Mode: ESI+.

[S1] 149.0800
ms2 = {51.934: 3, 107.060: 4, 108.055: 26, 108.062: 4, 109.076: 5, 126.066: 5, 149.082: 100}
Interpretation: No annotation. Eluted at 11.6 min.

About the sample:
Source given for the study: C57BL/6N
Mass spectrometer: Q Exactive
Preparation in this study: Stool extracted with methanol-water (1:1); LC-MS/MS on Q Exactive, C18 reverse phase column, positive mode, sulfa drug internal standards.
Latitude and longitude as deposited: 42.06 N, 87.67 W
Method: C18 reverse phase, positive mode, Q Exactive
Extract: methanol-water (1:1)
Time: surgery
Material: drinking water
Study: ONR Primary - Stool
